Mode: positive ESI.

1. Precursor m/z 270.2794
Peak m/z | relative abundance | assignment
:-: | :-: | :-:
41.0376 | 27 | C3H5+
43.0534 | 95 | C3H7+
57.0691 | 140 | C4H9+
71.0850 | 29 | C5H11+
74.0595 | 53 | C3H8NO+
83.0844 | 29 | C6H11+
88.0750 | 160 | C4H10NO+
102.0907 | 135 | C5H12NO+
116.1062 | 31 | C6H14NO+
270.2788 | 999 | C17H36NO+ (precursor)
-> [M+H]+ of C17H35NO; a weak lead is Heptadecanamide, CCCCCCCCCCCCCCCCC(N)=O or something close to it. Retention 4.5 min.
Structure candidates for C17H35NO [M+H]+, most likely first: Heptadecanamide, CCCCCCCCCCCCCCCCC(N)=O 56%; not listed 44%

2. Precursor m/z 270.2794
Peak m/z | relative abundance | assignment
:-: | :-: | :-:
43.0536 | 136 | C3H7+
57.0696 | 164 | C4H9+
71.0848 | 85 | C5H11+
74.0599 | 81 | C3H8NO+
83.0853 | 29 | C6H11+
88.0750 | 211 | C4H10NO+
102.0910 | 106 | C5H12NO+
116.1062 | 50 | C6H14NO+
130.1230 | 37 | C7H16NO+
270.2792 | 999 | C17H36NO+ (precursor)
-> [M+H]+ of C17H35NO; a weak lead is Heptadecanamide, CCCCCCCCCCCCCCCCC(N)=O or something close to it. Class: Fatty Acyls. Retention 4.6 min.
Structure candidates for C17H35NO [M+H]+, most likely first: Heptadecanamide, CCCCCCCCCCCCCCCCC(N)=O 56%; not listed 44%

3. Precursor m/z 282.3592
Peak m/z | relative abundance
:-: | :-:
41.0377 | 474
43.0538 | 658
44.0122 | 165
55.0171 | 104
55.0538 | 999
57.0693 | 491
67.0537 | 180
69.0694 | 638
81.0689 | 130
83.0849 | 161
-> Low-mass fragments fit 69.0694 C5H9+, 67.0537 C5H7+, 57.0693 C4H9+, 55.0538 C4H7+, 55.0171 C3H3O+, 43.0538 C3H7+, 41.0377 C3H5+. Retention 4.6 min.

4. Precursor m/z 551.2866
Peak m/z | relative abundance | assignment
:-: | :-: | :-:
143.0848 | 623 | C11H11+
161.0958 | 418 | C11H13O+
189.0895 | 485 | C12H13O2+
217.0851 | 350 | C13H13O3+
231.1006 | 670 | C14H15O3+
259.0960 | 772 | C15H15O4+
277.1069 | 999 | C15H17O5+
347.1493 | 769 | C19H23O6+
377.1958 | 321 | C21H29O6+
491.2654 | 598 | C27H39O8+ (loss of C2H4O2)
-> Tentative composition C29H43O10+. Retention 4.6 min.

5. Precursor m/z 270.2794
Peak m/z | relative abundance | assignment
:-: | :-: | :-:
41.0380 | 36 | C3H5+
43.0536 | 172 | C3H7+
57.0692 | 187 | C4H9+
71.0852 | 47 | C5H11+
74.0597 | 49 | C3H8NO+
85.1007 | 36 | C6H13+
88.0750 | 197 | C4H10NO+
102.0903 | 91 | C5H12NO+
116.1067 | 76 | C6H14NO+
270.2787 | 999 | C17H36NO+ (precursor)
-> [M+H]+ of C17H35NO; a weak lead is Heptadecanamide, CCCCCCCCCCCCCCCCC(N)=O or something close to it. Retention 4.7 min.
Structure candidates for C17H35NO [M+H]+, most likely first: Heptadecanamide, CCCCCCCCCCCCCCCCC(N)=O 55%; not listed 45%

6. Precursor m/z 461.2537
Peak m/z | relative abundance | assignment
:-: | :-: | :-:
161.0942 | 170 | 
189.0891 | 331 | C12H13O2+
199.0756 | 211 | C13H11O2+
203.1061 | 420 | C13H15O2+
231.1006 | 579 | C14H15O3+
249.1106 | 240 | C14H17O4+
259.0966 | 792 | C15H15O4+
289.1451 | 341 | 
317.1378 | 460 | C18H21O5+
335.1471 | 999 | C18H23O6+
-> Tentative composition C26H37O7+. Retention 4.7 min.

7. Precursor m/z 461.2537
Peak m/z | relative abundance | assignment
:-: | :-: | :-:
57.0685 | 318 | 
171.0791 | 316 | C12H11O+
189.0896 | 631 | C12H13O2+
203.1062 | 342 | C13H15O2+
213.0892 | 529 | C14H13O2+
231.1002 | 999 | C14H15O3+
249.1125 | 258 | C14H17O4+
277.1069 | 865 | C15H17O5+
317.1372 | 376 | C18H21O5+
335.1493 | 305 | C18H23O6+
-> Tentative composition C26H37O7+. Retention 4.7 min.

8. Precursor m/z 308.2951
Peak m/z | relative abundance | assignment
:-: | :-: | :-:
55.0539 | 486 | C4H7+
57.0692 | 389 | C4H9+
67.0536 | 295 | C5H7+
69.0694 | 999 | C5H9+
81.0693 | 516 | C6H9+
83.0852 | 458 | C6H11+
95.0852 | 723 | C7H11+
97.1006 | 423 | C7H13+
109.1007 | 573 | C8H13+
123.1169 | 241 | C9H15+
-> Tentatively the lipid FA 20:2 amide (C20H37NO, [M+H]+). Retention 4.7 min.

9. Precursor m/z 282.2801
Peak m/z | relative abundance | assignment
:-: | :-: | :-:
57.0693 | 61 | C4H9+
69.0691 | 47 | C5H9+
83.0851 | 125 | C6H11+
95.0853 | 61 | C7H11+
97.1006 | 60 | C7H13+
111.1162 | 50 | C8H15+
114.0906 | 45 | C6H12NO+
247.2419 | 134 | C18H31+ (loss of H2O + NH3)
265.2523 | 124 | C18H33O+ (loss of NH3)
282.2786 | 999 | C18H36NO+ (precursor)
-> Tentatively the lipid FA 18:1 amide (C18H35NO, [M+H]+). Retention 4.7 min.

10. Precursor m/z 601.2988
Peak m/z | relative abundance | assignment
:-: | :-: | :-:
55.0537 | 100 | C4H7+
57.0695 | 107 | C4H9+
71.0483 | 119 | C4H7O+
131.0860 | 170 | C10H11+
159.0801 | 999 | C11H11O+
177.0912 | 286 | C11H13O2+
187.0750 | 474 | C12H11O2+
205.0869 | 161 | C12H13O3+
269.1144 | 210 | C15H18NaO3+
297.1097 | 199 | 
-> Ion C31H46NaO10+, likely [M+Na]+ of C31H46O10; structure open. This scan alone may not settle the call. Retention 4.8 min.
Structure candidates for C31H46O10 [M+Na]+, most likely first: CC=C(C)C(=O)OC1C(C)=C2C(C1OC(=O)CCCCCCC)C(C)(OC(C)=O)CC(C)C1(O)C2OC(=O)C1(C)O 6%; CC=C(C)C(=O)OC1C(C)=C2C(C1OC(=O)CCCCCCC)C(C)(OC(C)=O)CC(O)C1(O)C2OC(=O)C1(C)C 5%; not listed 89%

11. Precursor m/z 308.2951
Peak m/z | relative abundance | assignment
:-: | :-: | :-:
55.0538 | 292 | C4H7+
57.0695 | 387 | C4H9+
69.0697 | 999 | C5H9+
81.0694 | 719 | C6H9+
83.0852 | 477 | C6H11+
95.0855 | 659 | C7H11+
97.1013 | 379 | C7H13+
100.0758 | 302 | C5H10NO+
109.1010 | 561 | C8H13+
161.1314 | 295 | C12H17+
-> Tentatively the lipid FA 20:2 amide (C20H37NO, [M+H]+). Retention 4.8 min.

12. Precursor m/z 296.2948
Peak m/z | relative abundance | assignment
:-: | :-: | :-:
57.0695 | 78 | C4H9+
69.0698 | 55 | C5H9+
85.1009 | 67 | C6H13+
95.0859 | 94 | C7H11+
97.1008 | 81 | C7H13+
111.1163 | 93 | C8H15+
121.1020 | 62 | C9H13+
261.2578 | 132 | C19H33+ (loss of H2O + NH3)
279.2692 | 260 | C19H35O+ (loss of NH3)
296.2958 | 999 | C19H38NO+ (precursor)
-> Tentatively the lipid FA 19:1 amide (C19H37NO, [M+H]+). Retention 4.8 min.

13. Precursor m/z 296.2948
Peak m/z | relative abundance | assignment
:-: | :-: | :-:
55.0539 | 288 | C4H7+
57.0695 | 712 | C4H9+
67.0537 | 192 | C5H7+
69.0696 | 747 | C5H9+
71.0852 | 532 | C5H11+
81.0710 | 274 | 
83.0854 | 999 | C6H11+
95.0853 | 314 | C7H11+
109.1011 | 225 | C8H13+
121.1008 | 193 | C9H13+
-> Tentatively the lipid FA 19:1 amide (C19H37NO, [M+H]+). Retention 4.8 min.

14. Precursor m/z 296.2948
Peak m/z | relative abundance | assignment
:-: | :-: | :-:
57.0693 | 57 | C4H9+
69.0692 | 58 | C5H9+
83.0845 | 98 | C6H11+
97.1002 | 111 | C7H13+
109.1007 | 63 | C8H13+
111.1163 | 70 | C8H15+
149.1316 | 67 | C11H17+
261.2569 | 191 | C19H33+ (loss of H2O + NH3)
279.2671 | 227 | C19H35O+ (loss of NH3)
296.2943 | 999 | C19H38NO+ (precursor)
-> Tentatively the lipid FA 19:1 amide (C19H37NO, [M+H]+). Retention 4.8 min.

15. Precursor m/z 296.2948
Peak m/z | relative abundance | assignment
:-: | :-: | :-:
41.0378 | 371 | C3H5+
43.0535 | 853 | C3H7+
44.0123 | 136 | CH2NO+
55.0171 | 131 | C3H3O+
55.0537 | 999 | C4H7+
57.0693 | 669 | C4H9+
67.0539 | 202 | C5H7+
69.0694 | 669 | C5H9+
81.0693 | 156 | C6H9+
83.0851 | 306 | C6H11+
-> Tentatively the lipid FA 19:1 amide (C19H37NO, [M+H]+). This scan alone may not settle the call. Retention 4.8 min.

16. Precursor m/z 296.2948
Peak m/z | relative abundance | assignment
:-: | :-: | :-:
69.0698 | 105 | C5H9+
81.0693 | 65 | C6H9+
95.0849 | 92 | C7H11+
97.1014 | 117 | C7H13+
111.1178 | 72 | 
128.1068 | 63 | C7H14NO+
149.1341 | 62 | 
261.2589 | 189 | C19H33+ (loss of H2O + NH3)
279.2698 | 346 | 
296.2957 | 999 | C19H38NO+ (precursor)
-> Composition C19H38NO+; not identified further. Retention 4.9 min.

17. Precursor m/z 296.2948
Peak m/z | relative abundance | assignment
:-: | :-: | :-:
57.0696 | 66 | C4H9+
69.0696 | 74 | C5H9+
81.0691 | 57 | C6H9+
97.1010 | 77 | C7H13+
114.0901 | 60 | C6H12NO+
128.1070 | 51 | C7H14NO+
149.1338 | 68 | 
261.2567 | 223 | C19H33+ (loss of H2O + NH3)
279.2685 | 139 | C19H35O+ (loss of NH3)
296.2951 | 999 | C19H38NO+ (precursor)
-> Tentatively the lipid FA 19:1 amide (C19H37NO, [M+H]+). Retention 5.0 min.

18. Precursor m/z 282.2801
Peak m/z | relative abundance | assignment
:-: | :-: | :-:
57.0694 | 95 | C4H9+
69.0697 | 107 | C5H9+
81.0713 | 85 | 
95.0856 | 70 | C7H11+
111.0799 | 69 | C7H11O+
121.1010 | 151 | C9H13+
135.1168 | 137 | C10H15+
247.2442 | 212 | 
265.2518 | 185 | C18H33O+ (loss of NH3)
282.2787 | 999 | C18H36NO+ (precursor)
-> Composition C18H36NO+; not identified further. Retention 5.0 min.

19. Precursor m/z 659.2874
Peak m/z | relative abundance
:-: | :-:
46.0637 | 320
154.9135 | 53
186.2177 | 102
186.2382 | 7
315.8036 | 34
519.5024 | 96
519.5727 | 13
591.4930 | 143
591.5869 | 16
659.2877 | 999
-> Tentative composition C33H50NaO8P2+. This ion alone may not settle the call. Retention 5.0 min.

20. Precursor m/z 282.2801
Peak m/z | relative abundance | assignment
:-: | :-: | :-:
71.0858 | 74 | C5H11+
83.0847 | 250 | C6H11+
95.0856 | 143 | C7H11+
114.0927 | 121 | 
123.1161 | 124 | C9H15+
156.1380 | 81 | C9H18NO+
163.1479 | 100 | 
247.2446 | 149 | 
265.2510 | 124 | C18H33O+ (loss of NH3)
282.2798 | 999 | C18H36NO+ (precursor)
-> Tentatively the lipid FA 18:1 amide (C18H35NO, [M+H]+). Retention 5.0 min.

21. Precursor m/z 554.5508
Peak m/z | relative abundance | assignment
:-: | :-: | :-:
44.0479 | 21 | 
89.0599 | 25 | 
270.2785 | 101 | C17H36NO+
284.1148 | 15 | 
298.3098 | 58 | C19H40NO+
299.3131 | 36 | 
327.2025 | 29 | 
487.2185 | 14 | 
536.5402 | 28 | C35H70NO2+ (loss of H2O)
554.5505 | 999 | C35H72NO3+ (precursor)
-> Tentative composition C35H72NO3+. Retention 5.0 min.

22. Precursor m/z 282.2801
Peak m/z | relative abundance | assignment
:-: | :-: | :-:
57.0690 | 243 | C4H9+
69.0695 | 156 | C5H9+
111.1174 | 212 | C8H15+
123.1175 | 182 | C9H15+
128.1059 | 141 | C7H14NO+
135.1163 | 241 | C10H15+
137.1320 | 145 | C10H17+
149.1327 | 150 | C11H17+
265.2536 | 244 | C18H33O+ (loss of NH3)
282.2796 | 999 | C18H36NO+ (precursor)
-> Tentatively the lipid FA 18:1 amide (C18H35NO, [M+H]+). Retention 5.1 min.

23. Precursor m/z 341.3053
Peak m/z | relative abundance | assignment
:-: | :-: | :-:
41.0377 | 271 | C3H5+
43.0540 | 606 | C3H7+
55.0521 | 115 | 
57.0341 | 518 | C3H5O+
57.0696 | 999 | C4H9+
67.0534 | 158 | C5H7+
69.0698 | 150 | C5H9+
71.0853 | 255 | C5H11+
81.0690 | 185 | C6H9+
95.0841 | 157 | C7H11+
-> Ion C21H41O3+, likely [M+H]+ of C21H40O3; structure open. Retention 5.2 min.
Structure candidates for C21H40O3 [M+H]+, most likely first: Glycidyl stearate, CCCCCCCCCCCCCCCCCC(=O)OCC1CO1 33%; oxiran-2-ylmethyl 16-methylheptadecanoate, CC(C)CCCCCCCCCCCCCCC(=O)OCC1CO1 4%; oxiran-2-ylmethyl 2-octyldecanoate, CCCCCCCCC(CCCCCCCC)C(=O)OCC1CO1 4%; not listed 59%

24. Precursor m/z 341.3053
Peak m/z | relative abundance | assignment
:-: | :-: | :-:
41.0384 | 548 | C3H5+
43.0543 | 999 | C3H7+
55.0540 | 283 | C4H7+
57.0337 | 756 | C3H5O+
57.0694 | 581 | C4H9+
71.0853 | 451 | C5H11+
75.0424 | 86 | 
81.1155 | 54 | 
95.0863 | 397 | C7H11+
96.0899 | 57 | 
-> Ion C21H41O3+, likely [M+H]+ of C21H40O3; structure open. Retention 5.2 min.
Structure candidates for C21H40O3 [M+H]+, most likely first: Glycidyl stearate, CCCCCCCCCCCCCCCCCC(=O)OCC1CO1 33%; oxiran-2-ylmethyl 16-methylheptadecanoate, CC(C)CCCCCCCCCCCCCCC(=O)OCC1CO1 4%; oxiran-2-ylmethyl 2-octyldecanoate, CCCCCCCCC(CCCCCCCC)C(=O)OCC1CO1 4%; not listed 59%

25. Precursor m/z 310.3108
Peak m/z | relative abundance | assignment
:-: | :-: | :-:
41.0380 | 378 | C3H5+
43.0541 | 614 | C3H7+
55.0541 | 999 | C4H7+
57.0696 | 506 | C4H9+
67.0538 | 163 | C5H7+
69.0696 | 594 | C5H9+
79.0535 | 173 | C6H7+
81.0693 | 156 | C6H9+
83.0854 | 209 | C6H11+
86.0597 | 118 | C4H8NO+
-> Tentatively the lipid FA 20:1 amide (C20H39NO, [M+H]+). Retention 5.2 min.

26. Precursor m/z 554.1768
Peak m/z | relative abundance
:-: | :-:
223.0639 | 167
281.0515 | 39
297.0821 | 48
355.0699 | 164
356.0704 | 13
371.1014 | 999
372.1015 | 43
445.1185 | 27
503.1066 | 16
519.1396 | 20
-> Reads as siloxane background ion. Retention 5.2 min.

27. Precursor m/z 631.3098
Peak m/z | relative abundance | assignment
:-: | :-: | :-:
185.0592 | 53 | C12H9O2+
203.0693 | 73 | C12H11O3+
217.0838 | 100 | 
327.1185 | 188 | C17H20NaO5+
395.1461 | 57 | C21H24NaO6+
427.1714 | 50 | C22H28NaO7+
471.2339 | 385 | 
531.2564 | 70 | 
571.2855 | 552 | C30H44NaO9+ (loss of C2H4O2)
631.3073 | 999 | C32H48NaO11+ (precursor)
-> Tentative composition C32H48NaO11+. Retention 5.2 min.

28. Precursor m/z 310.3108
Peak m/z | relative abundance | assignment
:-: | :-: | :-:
41.0376 | 495 | C3H5+
43.0535 | 999 | C3H7+
44.0124 | 160 | CH2NO+
55.0170 | 210 | C3H3O+
55.0536 | 816 | C4H7+
57.0692 | 852 | C4H9+
69.0692 | 696 | C5H9+
81.0690 | 174 | C6H9+
83.0843 | 184 | C6H11+
95.0851 | 165 | C7H11+
-> Tentatively the lipid FA 20:1 amide (C20H39NO, [M+H]+). Retention 5.3 min.

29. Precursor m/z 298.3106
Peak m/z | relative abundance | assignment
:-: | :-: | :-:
43.0539 | 73 | C3H7+
57.0693 | 112 | C4H9+
71.0480 | 32 | C4H7O+
71.0852 | 58 | C5H11+
81.0685 | 44 | C6H9+
85.1008 | 32 | C6H13+
86.0597 | 61 | C4H8NO+
88.0757 | 101 | C4H10NO+
102.0912 | 130 | C5H12NO+
298.3108 | 999 | C19H40NO+ (precursor)
-> [M+H]+ of C19H39NO; probably amylamine-C14:0, CCCCCCCCCCCCCC(=O)NCCCCC or a near isomer. Retention 5.4 min.

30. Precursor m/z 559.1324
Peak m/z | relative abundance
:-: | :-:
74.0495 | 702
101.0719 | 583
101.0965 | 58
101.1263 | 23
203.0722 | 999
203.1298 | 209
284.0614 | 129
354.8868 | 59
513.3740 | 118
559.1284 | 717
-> Low-mass fragments fit 101.0965 C6H13O+, 101.0719 C4H9N2O+. Retention 5.5 min.

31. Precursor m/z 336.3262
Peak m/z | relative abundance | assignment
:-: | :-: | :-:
41.0382 | 446 | C3H5+
55.0536 | 999 | C4H7+
57.0695 | 690 | C4H9+
67.0544 | 743 | C5H7+
69.0691 | 186 | C5H9+
81.0698 | 742 | C6H9+
95.0848 | 662 | C7H11+
120.0875 | 168 | 
153.1275 | 263 | C10H17O+
189.1558 | 206 | 
-> Tentatively the lipid FA 22:2 amide (C22H41NO, [M+H]+). Retention 5.5 min.

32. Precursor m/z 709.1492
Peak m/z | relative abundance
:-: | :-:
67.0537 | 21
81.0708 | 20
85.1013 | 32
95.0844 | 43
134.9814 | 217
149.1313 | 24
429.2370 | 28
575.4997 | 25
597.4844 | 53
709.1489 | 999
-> Low-mass fragments fit 85.1013 C6H13+, 81.0708 C6H9+, 67.0537 C5H7+. Tentative formulas, best first: C29H35NaO17P+ 0.09. Retention 5.5 min.

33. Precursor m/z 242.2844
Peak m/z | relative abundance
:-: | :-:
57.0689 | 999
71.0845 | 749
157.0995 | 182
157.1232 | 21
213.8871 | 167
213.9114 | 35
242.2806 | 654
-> Tentative formulas, best first: C16H36N+ 0.82. Under C16H36N+: assigned ions: 71.0845 C5H11+, 57.0689 C4H9+. Retention 5.5 min.

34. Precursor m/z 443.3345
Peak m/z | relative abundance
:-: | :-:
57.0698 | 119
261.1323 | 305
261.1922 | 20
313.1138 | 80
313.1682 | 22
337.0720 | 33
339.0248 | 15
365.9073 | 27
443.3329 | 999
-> Tentative composition C23H48NaO6+. This scan alone may not settle the call. Retention 5.6 min.

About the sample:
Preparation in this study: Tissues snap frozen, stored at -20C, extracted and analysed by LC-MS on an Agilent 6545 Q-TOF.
Run type: standard
Dataset: Thapsia Chemical Defense
Tags: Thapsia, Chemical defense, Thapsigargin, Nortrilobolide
